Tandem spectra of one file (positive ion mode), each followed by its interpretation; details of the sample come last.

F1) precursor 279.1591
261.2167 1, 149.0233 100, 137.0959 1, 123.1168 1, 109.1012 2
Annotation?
Likely formula C16H22O4 ([M+H]+, ion C16H23O4+). Class: Benzene and substituted derivatives. (p = 0.99). RT = 9.4 min.
Ranked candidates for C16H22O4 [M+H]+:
  Dibutyl phthalate, CCCCOC(=O)c1ccccc1C(=O)OCCCC 0.30
  Diisobutyl phthalate, CC(C)COC(=O)c1ccccc1C(=O)OCC(C)C 0.07
  MEHP, CCCCC(CC)COC(=O)c1ccccc1C(=O)O 0.05
  not listed 0.58
Peaks:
  149.0233 C8H5O3+

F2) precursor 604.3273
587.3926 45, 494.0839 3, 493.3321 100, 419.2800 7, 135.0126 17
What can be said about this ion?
Ion formula probably C36H46NO7+. A better scan would help confirm this. RT = 10.1 min

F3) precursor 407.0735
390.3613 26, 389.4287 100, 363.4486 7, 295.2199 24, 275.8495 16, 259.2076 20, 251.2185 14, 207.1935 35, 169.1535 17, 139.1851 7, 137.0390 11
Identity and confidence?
Ion formula probably C20H16NaO8+. Another ion of the same compound would help confirm this. Some main peaks are unassigned, so the spectrum may be mixed. RT = 8.3 min

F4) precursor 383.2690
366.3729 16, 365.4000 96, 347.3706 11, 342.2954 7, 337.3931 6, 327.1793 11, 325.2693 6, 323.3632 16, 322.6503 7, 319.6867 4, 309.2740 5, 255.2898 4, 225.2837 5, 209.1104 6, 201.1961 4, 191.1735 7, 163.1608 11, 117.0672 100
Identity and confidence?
Ion formula probably C24H35N2O2+. RT = 9.9 min

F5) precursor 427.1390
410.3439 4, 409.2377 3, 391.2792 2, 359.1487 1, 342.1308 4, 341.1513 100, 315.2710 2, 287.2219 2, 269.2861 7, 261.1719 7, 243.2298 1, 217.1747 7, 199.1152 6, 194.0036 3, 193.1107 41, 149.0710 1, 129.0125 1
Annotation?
Ion formula probably C23H23O8+. A better scan would help confirm this. Some main peaks are unassigned, so the spectrum may be mixed. RT = 9.5 min

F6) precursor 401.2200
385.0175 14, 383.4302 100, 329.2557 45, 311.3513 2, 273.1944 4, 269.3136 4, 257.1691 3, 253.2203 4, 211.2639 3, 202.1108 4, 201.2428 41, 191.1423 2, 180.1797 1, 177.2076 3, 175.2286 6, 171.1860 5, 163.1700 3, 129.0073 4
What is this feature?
Composition C24H30N2NaO2+; not identified further. Another ion of the same compound would help confirm this. Some main peaks are unassigned, so the spectrum may be mixed. RT = 8.3 min

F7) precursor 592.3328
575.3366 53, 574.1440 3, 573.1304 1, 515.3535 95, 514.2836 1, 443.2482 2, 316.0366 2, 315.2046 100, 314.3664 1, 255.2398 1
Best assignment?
Composition C28H50NO12+; not identified further. A better scan would help confirm this. Some main peaks are unassigned, so the spectrum may be mixed. RT = 9.5 min

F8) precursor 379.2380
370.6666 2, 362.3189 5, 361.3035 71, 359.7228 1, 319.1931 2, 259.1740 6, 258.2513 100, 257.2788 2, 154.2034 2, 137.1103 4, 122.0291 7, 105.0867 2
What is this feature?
Composition C24H31N2O2+; not identified further. A better scan would help confirm this. Some main peaks are unassigned, so the spectrum may be mixed. RT = 9.2 min

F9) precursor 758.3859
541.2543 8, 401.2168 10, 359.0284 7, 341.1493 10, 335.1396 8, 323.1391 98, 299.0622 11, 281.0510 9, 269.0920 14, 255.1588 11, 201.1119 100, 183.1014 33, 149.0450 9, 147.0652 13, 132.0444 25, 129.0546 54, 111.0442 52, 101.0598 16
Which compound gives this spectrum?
Ranked ion formulas (unconfirmed): C37H61NO13P+ (100% of fragment height); C39H56N3O12+ (100% of fragment height). RT = 10.0 min

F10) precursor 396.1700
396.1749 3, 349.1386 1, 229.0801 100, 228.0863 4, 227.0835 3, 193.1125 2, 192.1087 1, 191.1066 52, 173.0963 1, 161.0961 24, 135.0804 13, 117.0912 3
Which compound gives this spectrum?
Not annotated. RT = 9.3 min

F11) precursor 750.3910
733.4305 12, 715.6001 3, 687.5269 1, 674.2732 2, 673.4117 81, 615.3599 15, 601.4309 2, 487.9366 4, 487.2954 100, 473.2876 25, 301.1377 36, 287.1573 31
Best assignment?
Composition C35H60NO16+; not identified further. A better scan would help confirm this. RT = 8.9 min

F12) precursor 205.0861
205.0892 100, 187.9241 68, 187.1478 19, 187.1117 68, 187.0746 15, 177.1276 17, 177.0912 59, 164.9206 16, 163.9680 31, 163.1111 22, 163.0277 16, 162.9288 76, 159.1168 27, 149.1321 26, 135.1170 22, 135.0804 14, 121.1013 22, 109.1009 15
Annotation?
Ion formula probably C12H13O3+. The call may need more than this one scan. RT = 8.5 min

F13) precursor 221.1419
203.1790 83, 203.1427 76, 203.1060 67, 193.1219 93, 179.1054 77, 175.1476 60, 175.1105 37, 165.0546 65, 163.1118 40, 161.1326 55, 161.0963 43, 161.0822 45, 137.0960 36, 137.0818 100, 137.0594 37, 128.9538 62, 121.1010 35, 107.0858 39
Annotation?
By mass alone: 161.1326 C12H17+. RT = 8.4 min

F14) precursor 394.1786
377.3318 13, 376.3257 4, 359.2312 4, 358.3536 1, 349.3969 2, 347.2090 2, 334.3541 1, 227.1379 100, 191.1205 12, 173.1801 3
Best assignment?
Likely formula C19H27N3O4S ([M+H]+, ion C19H28N3O4S+). (p = 0.73). RT = 9.7 min.
Peaks:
  227.1379 C11H19N2O3+
  191.1205 C8H19N2OS+

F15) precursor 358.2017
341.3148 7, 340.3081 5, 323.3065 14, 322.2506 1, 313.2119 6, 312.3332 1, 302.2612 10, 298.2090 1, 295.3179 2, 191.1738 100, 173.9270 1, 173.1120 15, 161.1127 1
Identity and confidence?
Composition C21H28NO4+; not identified further. A better scan would help confirm this. Some main peaks are unassigned, so the spectrum may be mixed. RT = 8.7 min

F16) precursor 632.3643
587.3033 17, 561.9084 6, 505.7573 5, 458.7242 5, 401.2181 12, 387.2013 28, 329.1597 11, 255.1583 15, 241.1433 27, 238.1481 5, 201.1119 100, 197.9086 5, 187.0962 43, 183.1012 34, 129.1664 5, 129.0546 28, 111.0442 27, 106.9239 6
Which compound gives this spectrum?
Ranked ion formulas (unconfirmed): C32H58NO7S2+ (80% of fragment height); C31H54NO12+ (77% of fragment height). The first would be C32H57NO7S2 as [M+H]+. If C32H58NO7S2+: assigned ions: 587.3033 C30H51O7S2+, 401.2181 C21H37O3S2+, 387.2013 C20H35O3S2+, 255.1583 C14H23O4+, 241.1433 C13H21O4+, 238.1481 C10H24NO3S+, 201.1119 C10H17O4+, 187.0962 C9H15O4+, 183.1012 C10H15O3+, 129.0546 C6H9O3+, 111.0442 C6H7O2+. RT = 10.0 min

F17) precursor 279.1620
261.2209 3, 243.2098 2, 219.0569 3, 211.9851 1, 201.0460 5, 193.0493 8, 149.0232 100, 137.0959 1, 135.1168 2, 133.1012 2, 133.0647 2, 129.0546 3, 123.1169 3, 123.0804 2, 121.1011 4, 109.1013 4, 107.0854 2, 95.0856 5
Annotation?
Ranked ion formulas (unconfirmed): C13H27O4S+ (70% of fragment height). RT = 8.4 min

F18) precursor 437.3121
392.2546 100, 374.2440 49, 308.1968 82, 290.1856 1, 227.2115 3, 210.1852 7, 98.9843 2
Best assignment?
Ion formula probably C23H41N4O4+. (p = 0.54). RT = 10.1 min.
Peaks:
  392.2546 C21H34N3O4+ (loss of C2H7N)
  374.2440 C21H32N3O3+ (loss of C2H9NO)
  308.1968 C16H26N3O3+
  210.1852 C13H24NO+

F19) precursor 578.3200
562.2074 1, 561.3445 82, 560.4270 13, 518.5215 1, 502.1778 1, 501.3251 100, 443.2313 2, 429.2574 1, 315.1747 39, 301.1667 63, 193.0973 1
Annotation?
Composition C27H48NO12+; not identified further. A better scan would help confirm this. RT = 8.4 min

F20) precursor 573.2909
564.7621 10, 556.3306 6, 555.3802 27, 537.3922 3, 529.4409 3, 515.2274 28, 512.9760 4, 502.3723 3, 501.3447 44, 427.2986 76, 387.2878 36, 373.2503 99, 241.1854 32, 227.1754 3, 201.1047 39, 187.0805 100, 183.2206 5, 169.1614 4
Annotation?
Composition C28H45O12+; not identified further. A better scan would help confirm this. Some main peaks are unassigned, so the spectrum may be mixed. RT = 9.0 min

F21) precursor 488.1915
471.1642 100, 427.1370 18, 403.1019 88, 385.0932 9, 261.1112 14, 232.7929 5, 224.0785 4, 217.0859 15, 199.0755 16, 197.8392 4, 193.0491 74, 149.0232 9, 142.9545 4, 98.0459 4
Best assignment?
Likely formula C25H26O9 ([M+NH4]+, ion C25H30NO9+). (p = 0.78). RT = 9.9 min.
Ranked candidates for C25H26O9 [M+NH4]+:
  O=C1OCCCCCOC(=O)c2ccc(cc2)C(=O)OCCOCCOC(=O)c2ccc1cc2 (in silico) 0.14
  not listed 0.86
Peaks:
  471.1642 C25H27O9+ (loss of NH3)
  427.1370 C23H23O8+ (loss of C2H7NO)
  403.1019 C20H19O9+ (loss of C5H11N)
  385.0932 C20H17O8+
  261.1112 C15H17O4+
  217.0859 C13H13O3+
  199.0755 C13H11O2+
  193.0491 C10H9O4+
  149.0232 C8H5O3+

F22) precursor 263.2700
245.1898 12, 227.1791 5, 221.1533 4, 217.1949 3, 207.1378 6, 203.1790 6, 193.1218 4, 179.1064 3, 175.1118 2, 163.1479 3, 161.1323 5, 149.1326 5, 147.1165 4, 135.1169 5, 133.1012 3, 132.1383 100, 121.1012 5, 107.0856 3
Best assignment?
Possibly a dimer of the ion at 132.1383. By mass alone: 132.1383 C7H18NO+. RT = 8.5 min

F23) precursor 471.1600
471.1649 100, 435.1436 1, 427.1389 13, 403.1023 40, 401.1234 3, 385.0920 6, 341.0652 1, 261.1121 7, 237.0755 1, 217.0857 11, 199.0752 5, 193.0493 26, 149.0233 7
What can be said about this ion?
Ranked ion formulas (unconfirmed): C23H28NaO9+ (100% of fragment height). RT = 9.9 min

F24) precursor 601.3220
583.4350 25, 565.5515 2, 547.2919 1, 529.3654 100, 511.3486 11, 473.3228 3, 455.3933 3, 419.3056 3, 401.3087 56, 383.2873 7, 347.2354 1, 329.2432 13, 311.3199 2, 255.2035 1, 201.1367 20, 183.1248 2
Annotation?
Composition C30H49O12+; not identified further. A better scan would help confirm this. Some main peaks are unassigned, so the spectrum may be mixed. RT = 9.2 min

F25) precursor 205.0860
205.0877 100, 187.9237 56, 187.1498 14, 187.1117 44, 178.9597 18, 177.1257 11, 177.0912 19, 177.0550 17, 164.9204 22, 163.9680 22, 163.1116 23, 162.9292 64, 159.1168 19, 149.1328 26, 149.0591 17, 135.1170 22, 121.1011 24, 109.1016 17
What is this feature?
Ion formula probably C12H13O3+. The call may need more than this one scan. RT = 9.6 min

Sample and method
Organism or sample type: Mus musculus; MERS coronavirus
Instrument: LTQ Orbitrap Velos
Preparation in this study: MPLEx chloroform/methanol extraction of lung homogenate; lipid (organic) phase analysed by LC-MS/MS on an LTQ Orbitrap Velos, positive mode, HSS T3 column.
Study design: Lipidomics of lungs from hDPP4 transgenic mice infected with mouse-adapted icMERS-CoV at two doses, compared with mock-infected controls, sampled on days 2, 4 and 7. The study is part of a multi-omics compendium of host responses to viral infection.
Dose: 5x10^4 pfu
Treatment: icMERS-CoV MA1 infection, 5x10^4 pfu
Time: day 7
Strain: C57BL/6J-hDPP4
Method: lipidomics LC-MS/MS positive mode, LTQ Orbitrap Velos, HSS T3
Material: lung
Dataset: Mouse lung lipidome response to an icMERS coronavirus MM001
